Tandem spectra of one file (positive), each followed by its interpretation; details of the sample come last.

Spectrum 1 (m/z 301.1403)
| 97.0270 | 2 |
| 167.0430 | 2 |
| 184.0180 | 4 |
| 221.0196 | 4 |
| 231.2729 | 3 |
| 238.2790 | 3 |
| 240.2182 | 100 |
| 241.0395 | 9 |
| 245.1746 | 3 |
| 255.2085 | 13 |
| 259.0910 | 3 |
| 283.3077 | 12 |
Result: Ion formula probably C16H22NaO4+. This scan alone may not settle the call. Some main peaks are unassigned, so the spectrum may be mixed. RT 6.8 min.

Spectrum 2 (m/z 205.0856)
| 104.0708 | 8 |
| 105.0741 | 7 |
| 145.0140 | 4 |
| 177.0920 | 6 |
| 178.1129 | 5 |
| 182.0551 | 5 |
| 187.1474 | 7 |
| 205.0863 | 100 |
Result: Ion formula probably C12H13O3+. This scan alone may not settle the call. RT 6.8 min.

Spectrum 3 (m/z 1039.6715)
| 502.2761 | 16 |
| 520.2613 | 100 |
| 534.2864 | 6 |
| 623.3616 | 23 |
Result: Ion formula probably C52H101N2O14P2+. This scan alone may not settle the call. Some main peaks are unassigned, so the spectrum may be mixed. RT 6.8 min.

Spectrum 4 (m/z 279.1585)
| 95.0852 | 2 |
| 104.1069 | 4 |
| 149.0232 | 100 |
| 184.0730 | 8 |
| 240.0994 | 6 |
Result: Tentatively Dibutyl phthalate, CCCCOC(=O)c1ccccc1C(=O)OCCCC or a related isomer (C16H22O4, [M+H]+). RT 6.8 min.
Structure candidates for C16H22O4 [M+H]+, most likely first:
  Dibutyl phthalate, CCCCOC(=O)c1ccccc1C(=O)OCCCC (51%)
  Diisobutyl phthalate, CC(C)COC(=O)c1ccccc1C(=O)OCC(C)C (7%)
  MEHP, CCCCC(CC)COC(=O)c1ccccc1C(=O)O (5%)
  other (37%)
Peak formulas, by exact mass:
  149.0232 C8H5O3+

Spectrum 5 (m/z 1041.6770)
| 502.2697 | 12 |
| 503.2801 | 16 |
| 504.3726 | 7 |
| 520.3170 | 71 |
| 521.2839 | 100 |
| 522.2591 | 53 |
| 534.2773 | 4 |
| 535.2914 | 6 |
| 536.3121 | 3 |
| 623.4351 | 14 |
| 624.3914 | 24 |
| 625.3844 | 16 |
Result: Ion formula probably C52H101N2O14P2+. What was isolated is the M+2 isotope of that ion. RT 6.8 min.

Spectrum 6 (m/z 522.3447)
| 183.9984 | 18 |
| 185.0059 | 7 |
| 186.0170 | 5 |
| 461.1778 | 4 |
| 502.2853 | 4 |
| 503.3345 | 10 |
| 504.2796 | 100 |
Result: Ion formula probably C26H51NO7P+. What was isolated is the M+2 isotope of that ion. RT 7.0 min.

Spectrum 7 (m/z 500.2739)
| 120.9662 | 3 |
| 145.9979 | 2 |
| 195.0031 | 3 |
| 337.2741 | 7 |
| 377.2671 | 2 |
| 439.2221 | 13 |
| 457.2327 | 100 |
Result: A weak lead: LPE 18:2, C23H44NO7P, [M+Na]+. RT 7.0 min.
Peak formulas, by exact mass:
  337.2741 C21H37O3+
  439.2221 C21H37NaO6P+
  457.2327 C21H39NaO7P+

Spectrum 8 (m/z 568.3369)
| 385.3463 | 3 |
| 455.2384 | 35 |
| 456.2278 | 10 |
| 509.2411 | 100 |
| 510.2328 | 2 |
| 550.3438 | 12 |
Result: The ion is C28H52NNaO7P+. This scan alone may not settle the call. Some main peaks are unassigned, so the spectrum may be mixed. RT 7.1 min.

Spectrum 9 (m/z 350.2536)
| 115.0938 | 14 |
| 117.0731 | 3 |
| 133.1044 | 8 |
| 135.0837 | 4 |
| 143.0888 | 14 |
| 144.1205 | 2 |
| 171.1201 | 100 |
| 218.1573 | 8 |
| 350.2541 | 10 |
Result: Formula candidates: C18H40NOS2+ 0.17. RT 7.1 min.

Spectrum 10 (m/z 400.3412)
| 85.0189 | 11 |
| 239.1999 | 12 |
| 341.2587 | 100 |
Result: The ion is C23H46NO4+. RT 7.2 min.

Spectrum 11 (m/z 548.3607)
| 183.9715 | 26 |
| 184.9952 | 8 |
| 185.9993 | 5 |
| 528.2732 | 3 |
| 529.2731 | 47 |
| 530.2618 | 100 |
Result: Ion formula probably C28H53NO7P+. What was isolated is the M+2 isotope of that ion. RT 7.3 min.

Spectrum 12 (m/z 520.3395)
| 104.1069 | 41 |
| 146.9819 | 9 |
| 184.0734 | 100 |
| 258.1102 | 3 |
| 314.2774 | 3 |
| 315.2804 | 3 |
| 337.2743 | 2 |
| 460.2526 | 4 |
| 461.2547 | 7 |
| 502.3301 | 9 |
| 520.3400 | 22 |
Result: Likely formula C26H50NO7P ([M+H]+, ion C26H51NO7P+). Likely class: Glycerophospholipids. RT 7.3 min.
Peak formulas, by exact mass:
  104.1069 C5H14NO+
  184.0734 C5H15NO4P+
  502.3301 C26H49NO6P+
  520.3400 C26H51NO7P+ (precursor)

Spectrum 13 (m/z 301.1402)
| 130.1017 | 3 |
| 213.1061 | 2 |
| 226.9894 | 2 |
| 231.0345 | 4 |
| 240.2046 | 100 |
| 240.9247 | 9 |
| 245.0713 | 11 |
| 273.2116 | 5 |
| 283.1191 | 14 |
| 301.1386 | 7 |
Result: The ion is C16H22NaO4+. Another ion of the same compound would help confirm this. Some main peaks are unassigned, so the spectrum may be mixed. RT 7.4 min.

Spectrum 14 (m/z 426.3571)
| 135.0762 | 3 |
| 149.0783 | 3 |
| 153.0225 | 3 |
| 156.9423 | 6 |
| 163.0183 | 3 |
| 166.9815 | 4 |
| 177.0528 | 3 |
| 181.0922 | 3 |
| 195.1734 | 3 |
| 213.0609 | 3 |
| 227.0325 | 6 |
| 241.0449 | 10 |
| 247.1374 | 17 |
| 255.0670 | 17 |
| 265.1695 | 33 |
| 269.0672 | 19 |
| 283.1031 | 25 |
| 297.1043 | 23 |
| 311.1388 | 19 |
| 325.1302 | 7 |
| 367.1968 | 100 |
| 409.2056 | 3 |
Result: Ion formula probably C25H48NO4+. This scan alone may not settle the call. Some main peaks are unassigned, so the spectrum may be mixed. RT 7.4 min.

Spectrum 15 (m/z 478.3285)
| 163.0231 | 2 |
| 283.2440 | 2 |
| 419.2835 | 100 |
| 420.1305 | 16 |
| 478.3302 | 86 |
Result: The ion is C24H49NO6P+. This scan alone may not settle the call. RT 7.5 min.

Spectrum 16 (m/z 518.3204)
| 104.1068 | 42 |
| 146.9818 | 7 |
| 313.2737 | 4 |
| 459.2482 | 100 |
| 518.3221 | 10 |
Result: Probably LPC 16:0, C24H50NO7P, as [M+Na]+. RT 7.5 min.
Peak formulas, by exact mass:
  104.1068 C5H14NO+
  146.9818 C2H5NaO4P+
  313.2737 C19H37O3+
  459.2482 C21H41NaO7P+
  518.3221 C24H50NNaO7P+ (precursor)

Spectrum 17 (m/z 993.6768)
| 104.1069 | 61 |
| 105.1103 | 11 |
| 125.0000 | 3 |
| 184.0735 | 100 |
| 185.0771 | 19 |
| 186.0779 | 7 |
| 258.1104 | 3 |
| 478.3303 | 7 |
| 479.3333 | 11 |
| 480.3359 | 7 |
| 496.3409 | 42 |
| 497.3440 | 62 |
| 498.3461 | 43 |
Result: Ion formula probably C48H101N2O14P2+. What was isolated is the M+2 isotope of that ion. RT 7.5 min.

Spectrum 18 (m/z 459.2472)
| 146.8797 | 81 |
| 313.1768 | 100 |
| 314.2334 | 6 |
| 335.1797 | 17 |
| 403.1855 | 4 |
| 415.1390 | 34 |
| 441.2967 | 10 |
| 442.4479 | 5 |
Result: Ion formula probably C21H41NaO7P+. This scan alone may not settle the call. RT 7.5 min.

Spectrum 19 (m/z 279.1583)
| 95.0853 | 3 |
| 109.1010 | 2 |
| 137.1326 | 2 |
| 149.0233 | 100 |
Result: Tentatively Dibutyl phthalate, CCCCOC(=O)c1ccccc1C(=O)OCCCC or a related isomer (C16H22O4, [M+H]+). RT 7.6 min.
Structure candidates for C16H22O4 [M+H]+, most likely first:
  Dibutyl phthalate, CCCCOC(=O)c1ccccc1C(=O)OCCCC (52%)
  Diisobutyl phthalate, CC(C)COC(=O)c1ccccc1C(=O)OCC(C)C (7%)
  MEHP, CCCCC(CC)COC(=O)c1ccccc1C(=O)O (5%)
  other (36%)
Peak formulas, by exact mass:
  149.0233 C8H5O3+

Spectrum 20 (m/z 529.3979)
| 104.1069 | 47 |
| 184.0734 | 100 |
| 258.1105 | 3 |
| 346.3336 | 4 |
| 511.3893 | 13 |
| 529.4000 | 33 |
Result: Precursor loses H2O to 511.3893. Formula candidates: C32H53N2O4+ 0.77. If right, neutral C32H52N2O4, [M+H]+. If C32H53N2O4+: peaks explained: 511.3893 C32H51N2O3+, 104.1069 C5H14NO+. RT 7.7 min.

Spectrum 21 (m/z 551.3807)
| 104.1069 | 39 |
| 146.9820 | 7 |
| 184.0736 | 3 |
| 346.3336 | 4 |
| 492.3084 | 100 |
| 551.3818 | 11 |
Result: Precursor loses C3H9N to 492.3084. Small ions: 104.1069 C5H14NO+. Commonly read as 104.1069 (choline), though other structures fit. RT 7.7 min.

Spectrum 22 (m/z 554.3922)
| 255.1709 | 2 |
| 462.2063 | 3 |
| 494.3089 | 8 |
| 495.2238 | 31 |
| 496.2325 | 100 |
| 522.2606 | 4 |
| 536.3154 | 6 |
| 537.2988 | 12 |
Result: Ion formula probably C26H57N3O7P+. This scan alone may not settle the call. Some main peaks are unassigned, so the spectrum may be mixed. RT 7.7 min.

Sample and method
MS platform: LTQ Velos ETD
Method: LC-MS/MS lipidomics positive mode
Run type: pooled QC
Dataset: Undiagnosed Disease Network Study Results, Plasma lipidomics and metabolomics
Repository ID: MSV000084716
